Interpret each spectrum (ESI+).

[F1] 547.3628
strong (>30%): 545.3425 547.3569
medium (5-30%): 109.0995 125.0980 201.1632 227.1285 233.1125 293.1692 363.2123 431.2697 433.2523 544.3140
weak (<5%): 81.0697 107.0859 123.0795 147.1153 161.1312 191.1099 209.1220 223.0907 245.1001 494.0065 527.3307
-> Fragments with one fitting formula: 107.0859 C8H11+, 81.0697 C6H9+. Elutes at 426 s.

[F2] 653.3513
strong (>30%): 653.3505 [C32H54NaO12+ precursor]
medium (5-30%): 125.0949 [C8H13O+] 211.0921 [C9H16NaO4+] 227.1258 437.2177 [C23H33O8+] 465.2474 466.2471 609.3366 650.3683 651.3691
weak (<5%): 151.1092 [C8H16NaO+] 163.0712 171.0977 [C7H16NaO3+] 209.1152 438.2146 463.2738 651.2877
-> Tentative composition C32H54NaO12+. Elutes at 435 s.

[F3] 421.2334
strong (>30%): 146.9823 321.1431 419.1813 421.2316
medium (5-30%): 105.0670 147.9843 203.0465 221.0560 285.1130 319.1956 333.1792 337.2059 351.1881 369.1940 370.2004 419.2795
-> Composition C18H39NaO7P+; not identified further. Elutes at 443 s.

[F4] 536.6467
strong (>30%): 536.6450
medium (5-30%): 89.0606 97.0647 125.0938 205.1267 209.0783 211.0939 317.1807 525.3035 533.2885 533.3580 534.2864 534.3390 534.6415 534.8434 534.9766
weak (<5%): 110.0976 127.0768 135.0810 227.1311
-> Reads as inorganic or metal-containing ion. This scan alone may not settle the call. Elutes at 447 s.

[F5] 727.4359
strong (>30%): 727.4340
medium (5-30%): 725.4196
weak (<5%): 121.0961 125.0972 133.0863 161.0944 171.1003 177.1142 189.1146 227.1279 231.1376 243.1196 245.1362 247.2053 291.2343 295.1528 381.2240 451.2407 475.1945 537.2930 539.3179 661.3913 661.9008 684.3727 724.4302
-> Fragments with one fitting formula: 133.0863 C6H13O3+, 121.0961 C4H13N2O2+. Elutes at 448 s.

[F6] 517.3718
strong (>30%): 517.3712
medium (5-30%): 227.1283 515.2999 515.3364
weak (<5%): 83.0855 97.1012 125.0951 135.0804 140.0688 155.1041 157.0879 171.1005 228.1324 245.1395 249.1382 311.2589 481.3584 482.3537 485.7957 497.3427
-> Fragments with one fitting formula: 97.1012 C7H13+, 83.0855 C6H11+. Elutes at 454 s.

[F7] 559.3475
strong (>30%): 125.0955 [C8H13O+] 171.1016 [C9H15O3+] 189.1120 [C9H17O4+] 227.1277 [C12H19O4+] 371.2424 [C20H35O6+] 397.2208 [C21H33O7+]
medium (5-30%): 97.1007 [C7H13+] 107.0855 [C8H11+] 109.1022 [C8H13+] 126.0999 127.1126 [C8H15O+] 135.0797 [C9H11O+] 153.0902 [C9H13O2+] 172.1051 228.1330 245.1376 [C12H21O5+] 372.2476 398.2300 415.2341 [C21H35O8+] 416.2399 541.3344 [C29H49O9+ loss of H2O] 557.3482
weak (<5%): 353.2339 [C20H33O5+]
-> Tentative composition C29H51O10+. Elutes at 455 s.

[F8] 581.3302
strong (>30%): 581.3304 [C29H50NaO10+ precursor]
medium (5-30%): 171.1010 [C9H15O3+] 211.0937 [C9H16NaO4+] 227.1290 [C12H19O4+] 371.2428 [C20H35O6+] 393.2270 437.2151 [C21H34NaO8+] 579.3409 579.3896
weak (<5%): 97.0992 125.0955 [C8H13O+] 127.1117 [C8H15O+] 153.0917 [C9H13O2+] 175.1075 189.1093 212.0953 213.1069 277.1030 [C13H18NaO5+] 372.2458 385.1752 394.2287 438.2151 558.0119 578.3326 578.3810 579.2869
-> Tentative composition C29H50NaO10+. Elutes at 456 s.

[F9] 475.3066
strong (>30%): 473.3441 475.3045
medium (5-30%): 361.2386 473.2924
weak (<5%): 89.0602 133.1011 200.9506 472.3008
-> Fragments with one fitting formula: 133.1011 C10H13+, 89.0602 C4H9O2+. Elutes at 463 s.

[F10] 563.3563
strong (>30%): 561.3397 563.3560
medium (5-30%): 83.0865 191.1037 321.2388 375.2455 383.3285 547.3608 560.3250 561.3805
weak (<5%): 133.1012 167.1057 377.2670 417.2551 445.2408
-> Tentative composition C30H52NaO8+. Elutes at 481 s.

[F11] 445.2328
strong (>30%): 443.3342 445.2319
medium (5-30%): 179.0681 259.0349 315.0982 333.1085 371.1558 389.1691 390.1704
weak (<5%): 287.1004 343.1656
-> Tentative composition C20H39NaO7P+. Elutes at 484 s.

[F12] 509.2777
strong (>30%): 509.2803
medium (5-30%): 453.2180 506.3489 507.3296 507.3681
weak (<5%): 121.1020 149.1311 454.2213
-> Composition C29H43NaO4P+; not identified further. Another ion of the same compound would help confirm this. Elutes at 492 s.

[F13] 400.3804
strong (>30%): 311.2943 [C20H39O2+ loss of C4H11NO]
medium (5-30%): 312.2990 400.3770 [C24H50NO3+ precursor]
-> Tentatively 2-hydroxyethyl-dimethyl-(2-octadecanoyloxyethyl)azanium, CCCCCCCCCCCCCCCCCC(=O)OCC[N+](C)(C)CCO or a related isomer (C24H50NO3, [M]+). Elutes at 502 s.
Ranked candidates for C24H50NO3 [M]+: 2-hydroxyethyl-dimethyl-(2-octadecanoyloxyethyl)azanium, CCCCCCCCCCCCCCCCCC(=O)OCC[N+](C)(C)CCO 59% | other 41%

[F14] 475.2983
strong (>30%): 251.0477 307.1108 [C16H20O4P+] 363.1715 [C20H28O4P+]
medium (5-30%): 95.0859 [C7H11+] 147.1185 252.0530 308.1135 325.1193 364.1755 419.2362 [C24H36O4P+ loss of C4H8] 420.2375 472.3578 473.3417 475.2969 [C28H44O4P+ precursor]
-> Likely formula C28H43O4P ([M+H]+, ion C28H44O4P+). Class: Organic phosphoric acids and derivatives. Elutes at 504 s.
Ranked candidates for C28H43O4P [M+H]+: bis(2,4-ditert-butylphenyl) hydrogen phosphate, CC(C)(C)c1ccc(OP(=O)(O)Oc2ccc(C(C)(C)C)cc2C(C)(C)C)c(C(C)(C)C)c1 30% | bis(2,6-ditert-butylphenyl) hydrogen phosphate, CC(C)(C)c1cccc(C(C)(C)C)c1OP(=O)(O)Oc1c(C(C)(C)C)cccc1C(C)(C)C 7% | CC(C)(C)CC(C)(C)c1ccc(OP(=O)(O)Oc2ccc(C(C)(C)CC(C)(C)C)cc2)cc1 4% | bis(3,5-ditert-butylphenyl) hydrogen phosphate, CC(C)(C)c1cc(OP(=O)(O)Oc2cc(C(C)(C)C)cc(C(C)(C)C)c2)cc(C(C)(C)C)c1 3% | other 56%

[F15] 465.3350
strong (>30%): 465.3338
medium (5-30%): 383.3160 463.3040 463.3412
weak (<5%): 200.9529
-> Tentative composition C29H46NaO3+. Another ion of the same compound would help confirm this. Elutes at 507 s.

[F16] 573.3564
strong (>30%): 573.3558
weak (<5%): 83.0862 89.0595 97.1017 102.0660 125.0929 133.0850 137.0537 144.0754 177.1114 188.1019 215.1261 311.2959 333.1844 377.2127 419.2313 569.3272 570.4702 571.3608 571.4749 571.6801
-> Fragments with one fitting formula: 144.0754 C5H10N3O2+, 97.1017 C7H13+, 89.0595 C4H9O2+, 83.0862 C6H11+. Elutes at 521 s.

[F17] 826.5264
strong (>30%): 826.5267 [C44H77NO11P+ precursor]
medium (5-30%): 184.0730 [C5H15NO4P+]
weak (<5%): 89.0610 133.0854 153.0968 166.0911 177.1111 243.1240 [C12H19O5+] 291.1962 [C18H27O3+] 331.1725 [C16H27O7+] 377.2130 823.5258 824.5084 824.5629
-> Tentative composition C44H77NO11P+. Elutes at 524 s.

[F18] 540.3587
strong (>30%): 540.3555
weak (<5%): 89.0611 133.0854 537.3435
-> Tentative composition C26H54NO8S+. This scan alone may not settle the call. Elutes at 539 s.

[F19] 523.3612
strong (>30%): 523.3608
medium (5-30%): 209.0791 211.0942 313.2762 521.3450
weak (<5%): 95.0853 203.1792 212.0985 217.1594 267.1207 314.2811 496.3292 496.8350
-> Composition C28H52NaO7+; not identified further. Elutes at 545 s.

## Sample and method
Source: Homo sapiens
Instrument: maXis
Study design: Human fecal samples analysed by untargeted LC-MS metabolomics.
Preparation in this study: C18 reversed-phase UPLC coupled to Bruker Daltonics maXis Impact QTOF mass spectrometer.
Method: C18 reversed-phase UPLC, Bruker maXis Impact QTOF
Material: feces
Project: ONR - Human- QTOF
